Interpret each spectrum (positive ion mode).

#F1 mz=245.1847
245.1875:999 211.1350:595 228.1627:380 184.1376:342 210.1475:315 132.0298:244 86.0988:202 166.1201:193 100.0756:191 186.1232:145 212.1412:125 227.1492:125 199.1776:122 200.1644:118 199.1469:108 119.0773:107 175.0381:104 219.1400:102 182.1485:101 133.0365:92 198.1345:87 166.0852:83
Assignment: Tentative composition C12H25N2O3+. A better scan would help confirm this. Some main peaks are unassigned, so the spectrum may be mixed. Retention time: 2.0 min.

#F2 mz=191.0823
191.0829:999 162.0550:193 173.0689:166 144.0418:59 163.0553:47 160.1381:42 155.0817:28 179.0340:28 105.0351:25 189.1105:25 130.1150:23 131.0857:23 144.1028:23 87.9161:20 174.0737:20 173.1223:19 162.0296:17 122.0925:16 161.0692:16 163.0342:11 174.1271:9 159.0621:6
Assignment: Tentative composition C10H11N2O2+. A better scan would help confirm this. Retention time: 1.9 min.

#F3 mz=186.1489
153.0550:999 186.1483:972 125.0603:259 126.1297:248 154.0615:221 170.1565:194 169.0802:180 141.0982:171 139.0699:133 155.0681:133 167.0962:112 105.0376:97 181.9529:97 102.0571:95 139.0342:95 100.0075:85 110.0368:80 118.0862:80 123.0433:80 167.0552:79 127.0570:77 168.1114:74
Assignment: Tentative composition C10H20NO2+. Retention time: 2.2 min.

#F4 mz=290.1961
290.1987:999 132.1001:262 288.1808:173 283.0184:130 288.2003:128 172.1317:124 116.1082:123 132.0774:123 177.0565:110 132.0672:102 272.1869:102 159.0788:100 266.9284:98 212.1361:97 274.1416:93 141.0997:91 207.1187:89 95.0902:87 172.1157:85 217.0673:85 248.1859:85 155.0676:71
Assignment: Precursor loses H2O to 272.1869, C2H2O to 248.1859. Retention time: 1.7 min.

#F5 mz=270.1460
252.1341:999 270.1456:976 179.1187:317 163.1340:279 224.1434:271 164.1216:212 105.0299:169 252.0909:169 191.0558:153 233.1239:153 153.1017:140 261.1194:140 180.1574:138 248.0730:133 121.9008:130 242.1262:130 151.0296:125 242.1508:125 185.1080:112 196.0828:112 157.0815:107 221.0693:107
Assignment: Precursor loses CO to 242.1508, CH2O2 to 224.1434. Tentative formulas, best first: C12H20N3O4+, score 0.48. Retention time: 1.6 min.

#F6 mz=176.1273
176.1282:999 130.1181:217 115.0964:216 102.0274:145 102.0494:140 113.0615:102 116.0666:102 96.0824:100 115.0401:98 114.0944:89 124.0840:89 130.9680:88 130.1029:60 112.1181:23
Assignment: Small ions: 115.0964 C4H11N4+. Retention time: 1.2 min.

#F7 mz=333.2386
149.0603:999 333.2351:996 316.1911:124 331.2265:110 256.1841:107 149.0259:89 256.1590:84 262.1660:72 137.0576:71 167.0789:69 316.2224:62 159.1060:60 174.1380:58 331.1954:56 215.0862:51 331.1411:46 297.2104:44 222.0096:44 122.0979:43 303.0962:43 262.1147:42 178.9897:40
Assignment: Tentative formulas, best first: C16H33N2O5+, score 0.34. Retention time: 1.8 min.

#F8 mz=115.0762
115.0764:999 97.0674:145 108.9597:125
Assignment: Tentative composition C6H11O2+. May be an in-source fragment. Retention time: 1.1 min.

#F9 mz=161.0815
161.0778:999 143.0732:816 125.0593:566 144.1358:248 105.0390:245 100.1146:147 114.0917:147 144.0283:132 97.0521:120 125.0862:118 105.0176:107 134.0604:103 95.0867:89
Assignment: Small ions: 105.0176 C3H5O4+, 95.0867 C7H11+. Retention time: 2.1 min.

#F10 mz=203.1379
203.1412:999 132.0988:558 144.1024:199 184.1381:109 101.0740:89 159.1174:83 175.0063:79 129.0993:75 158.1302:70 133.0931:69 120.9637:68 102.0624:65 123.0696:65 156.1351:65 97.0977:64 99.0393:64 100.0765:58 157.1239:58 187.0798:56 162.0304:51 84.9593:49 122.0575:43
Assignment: Tentative composition C9H19N2O3+. A better scan would help confirm this. Retention time: 0.8 min.

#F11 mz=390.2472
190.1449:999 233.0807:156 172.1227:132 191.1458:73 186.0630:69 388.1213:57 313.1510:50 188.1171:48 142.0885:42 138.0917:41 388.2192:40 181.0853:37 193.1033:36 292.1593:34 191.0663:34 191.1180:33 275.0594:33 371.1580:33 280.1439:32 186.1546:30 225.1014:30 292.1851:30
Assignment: Tentative composition C19H36NO7+. Retention time: 2.0 min.
Peak formulas, by exact mass: 138.0917 C8H12NO+ | 186.0630 C4H12NO7+ | 190.1449 C9H20NO3+

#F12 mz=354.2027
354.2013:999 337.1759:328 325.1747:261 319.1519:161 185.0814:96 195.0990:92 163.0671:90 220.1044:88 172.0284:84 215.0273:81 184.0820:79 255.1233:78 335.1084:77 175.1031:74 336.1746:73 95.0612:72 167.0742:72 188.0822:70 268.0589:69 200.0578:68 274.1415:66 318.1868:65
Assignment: Precursor loses NH3 to 337.1759. Small ions: 95.0612 C5H7N2+. Tentative formulas, best first: C17H28N3O5+, score 0.32. Retention time: 2.2 min.

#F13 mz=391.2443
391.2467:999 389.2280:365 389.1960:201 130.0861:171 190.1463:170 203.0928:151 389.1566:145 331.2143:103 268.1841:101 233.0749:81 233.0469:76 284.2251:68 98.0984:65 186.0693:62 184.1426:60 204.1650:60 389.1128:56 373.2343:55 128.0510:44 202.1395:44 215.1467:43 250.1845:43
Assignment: Precursor loses H2O to 373.2343. Retention time: 2.1 min.

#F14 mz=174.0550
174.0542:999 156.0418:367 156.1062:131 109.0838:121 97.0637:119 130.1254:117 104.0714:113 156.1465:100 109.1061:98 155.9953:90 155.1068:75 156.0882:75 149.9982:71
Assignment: Tentative composition C10H8NO2+. A better scan would help confirm this. Retention time: 1.6 min.

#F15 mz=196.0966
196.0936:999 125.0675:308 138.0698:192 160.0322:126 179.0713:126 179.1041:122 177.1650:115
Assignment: Tentative composition C10H14NO3+. Another ion of the same compound would help confirm this. Retention time: 2.2 min.

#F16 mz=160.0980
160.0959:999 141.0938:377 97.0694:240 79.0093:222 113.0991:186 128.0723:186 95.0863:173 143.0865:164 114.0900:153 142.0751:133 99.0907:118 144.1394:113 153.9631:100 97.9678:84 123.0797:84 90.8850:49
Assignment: Tentative composition C7H14NO3+. A better scan would help confirm this. Retention time: 1.7 min.

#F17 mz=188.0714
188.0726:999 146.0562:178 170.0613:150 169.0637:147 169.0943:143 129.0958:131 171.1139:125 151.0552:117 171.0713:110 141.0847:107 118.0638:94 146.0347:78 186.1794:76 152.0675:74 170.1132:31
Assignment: Tentative composition C11H10NO2+. A better scan would help confirm this. Retention time: 1.3 min.

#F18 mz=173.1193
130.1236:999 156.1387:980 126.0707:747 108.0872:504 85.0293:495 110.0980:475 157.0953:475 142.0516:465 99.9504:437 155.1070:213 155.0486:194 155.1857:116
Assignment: Small ions: 110.0980 C7H12N+, 85.0293 C4H5O2+. Retention time: 1.3 min.

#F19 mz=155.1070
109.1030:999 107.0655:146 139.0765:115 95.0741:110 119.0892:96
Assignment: Likely formula C9H14O2 ([M+H]+, ion C9H15O2+). Retention time: 1.2 min.
Ranked candidates for C9H14O2 [M+H]+: 7-oxabicyclo[4.3.1]decan-8-one, O=C1CC2CCCCC(C2)O1 (7%) | 3,4-dimethyl-3-prop-2-enyloxolan-2-one, C=CCC1(C)C(=O)OCC1C (4%) | 8-methyl-3-oxabicyclo[3.3.1]nonan-2-one, CC1CCC2COC(=O)C1C2 (3%) | other (86%)
Peak formulas, by exact mass: 109.1030 C8H13+ (loss of CH2O2) | 139.0765 C8H11O2+ (loss of CH4)

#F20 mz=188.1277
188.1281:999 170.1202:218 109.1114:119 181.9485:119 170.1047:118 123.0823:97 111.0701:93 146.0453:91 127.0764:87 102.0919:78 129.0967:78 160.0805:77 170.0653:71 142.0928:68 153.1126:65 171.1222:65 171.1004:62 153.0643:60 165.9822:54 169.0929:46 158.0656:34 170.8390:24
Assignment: Tentative composition C9H18NO3+. Retention time: 1.1 min.

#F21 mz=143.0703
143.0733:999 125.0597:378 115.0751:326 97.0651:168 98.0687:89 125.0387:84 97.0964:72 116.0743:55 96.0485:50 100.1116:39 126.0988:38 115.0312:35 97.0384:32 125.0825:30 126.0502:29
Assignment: Precursor loses H2O to 125.0597, CO to 115.0751, CH2O2 to 97.0651. Retention time: 2.1 min.

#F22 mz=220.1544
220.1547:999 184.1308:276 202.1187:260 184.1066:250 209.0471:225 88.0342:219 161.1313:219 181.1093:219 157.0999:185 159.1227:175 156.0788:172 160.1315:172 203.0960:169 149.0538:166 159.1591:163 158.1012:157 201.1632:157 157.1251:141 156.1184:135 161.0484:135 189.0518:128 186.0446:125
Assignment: Tentative composition C10H22NO4+. Another ion of the same compound would help confirm this. Retention time: 2.0 min.

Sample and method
Sample origin: Homo sapiens
Mass spectrometer: maXis
Extract: 80% methanol
Treatment: decomposition of donor body outdoors
Material: skin swab
Method: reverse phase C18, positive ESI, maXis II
Clinical group: deceased
Title: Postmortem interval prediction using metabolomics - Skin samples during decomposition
